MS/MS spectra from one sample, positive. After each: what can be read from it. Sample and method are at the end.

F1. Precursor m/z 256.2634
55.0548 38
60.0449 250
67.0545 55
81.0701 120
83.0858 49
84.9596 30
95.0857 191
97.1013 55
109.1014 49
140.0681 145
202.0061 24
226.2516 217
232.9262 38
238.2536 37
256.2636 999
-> Losses from the precursor: H2O to 238.2536. Ion C16H34NO+, likely [M+H]+ of C16H33NO; structure open. Estimated probability 0.75. Eluted at 5.4 min.

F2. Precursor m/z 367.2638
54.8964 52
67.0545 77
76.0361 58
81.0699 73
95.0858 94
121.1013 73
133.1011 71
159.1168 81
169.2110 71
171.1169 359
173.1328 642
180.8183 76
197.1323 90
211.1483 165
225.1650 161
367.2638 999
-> Small ions: 173.1328 C13H17+, 171.1169 C13H15+, 159.1168 C12H15+, 95.0858 C7H11+, 67.0545 C5H7+. Tentative formulas, best first: C25H35O2+, score 0.19. Eluted at 5.5 min.

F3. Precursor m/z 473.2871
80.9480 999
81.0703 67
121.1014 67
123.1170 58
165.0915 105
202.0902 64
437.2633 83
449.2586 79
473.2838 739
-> Small ions: 165.0915 C10H13O2+, 123.1170 C9H15+, 121.1014 C9H13+, 81.0703 C6H9+. Eluted at 5.7 min.

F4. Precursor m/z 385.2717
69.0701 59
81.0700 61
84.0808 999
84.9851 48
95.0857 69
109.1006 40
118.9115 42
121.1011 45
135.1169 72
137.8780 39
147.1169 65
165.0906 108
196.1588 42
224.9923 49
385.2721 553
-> Small ions: 147.1169 C11H15+, 135.1169 C10H15+, 95.0857 C7H11+, 84.0808 C5H10N+, 81.0700 C6H9+. Eluted at 6.1 min.

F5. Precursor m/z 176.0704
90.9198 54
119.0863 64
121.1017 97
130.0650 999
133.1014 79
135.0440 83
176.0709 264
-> Losses from the precursor: CH2O2 to 130.0650. Fragment formulas: 135.0440 C8H7O2+, 130.0650 C9H8N+. [M+H]+ of C10H9NO2, probably Indole-3-acetic acid, O=C(O)Cc1c[nH]c2ccccc12. Class: Indoles and derivatives. Estimated probability 0.75. Eluted at 6.3 min.
Chance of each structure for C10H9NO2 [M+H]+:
- Indole-3-acetic acid, O=C(O)Cc1c[nH]c2ccccc12 (0.75)
- none of these (0.25)

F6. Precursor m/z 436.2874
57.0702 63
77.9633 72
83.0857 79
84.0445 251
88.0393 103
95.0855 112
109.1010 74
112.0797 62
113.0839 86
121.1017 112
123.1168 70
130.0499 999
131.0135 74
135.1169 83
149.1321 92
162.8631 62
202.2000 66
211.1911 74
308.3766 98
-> [M+H]+ of C25H41NO3S; best candidate, uncertain: N-Acetyl-S-geranylgeranyl-cysteine, CC(=O)NC(CSCC=C(C)CCC=C(C)CCC=C(C)CCC=C(C)C)C(=O)O. Estimated probability 0.57. Eluted at 7.6 min.
Chance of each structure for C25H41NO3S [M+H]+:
- N-Acetyl-S-geranylgeranyl-cysteine, CC(=O)NC(CSCC=C(C)CCC=C(C)CCC=C(C)CCC=C(C)C)C(=O)O (0.57)
- none of these (0.43)

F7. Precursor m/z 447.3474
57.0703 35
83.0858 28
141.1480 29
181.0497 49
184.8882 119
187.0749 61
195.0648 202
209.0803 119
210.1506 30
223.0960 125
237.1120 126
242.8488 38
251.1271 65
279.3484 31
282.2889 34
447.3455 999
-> Tentative formulas, best first: C28H47O4+, score 0.52. Assuming C28H47O4+: peaks explained: 251.1271 C14H19O4+, 237.1120 C13H17O4+, 223.0960 C12H15O4+, 209.0803 C11H13O4+, 195.0648 C10H11O4+, 187.0749 C12H11O2+. Eluted at 7.8 min.

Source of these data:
Organism: Rattus norvegicus
Acquired on: Q Exactive
Preparation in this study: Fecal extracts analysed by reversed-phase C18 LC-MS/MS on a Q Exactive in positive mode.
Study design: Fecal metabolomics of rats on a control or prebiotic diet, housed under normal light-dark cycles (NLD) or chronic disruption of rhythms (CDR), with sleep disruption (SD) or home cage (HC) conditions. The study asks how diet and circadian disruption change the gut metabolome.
Treatment: control diet
Material: feces
Title: ONR Primary - Rat - fecal
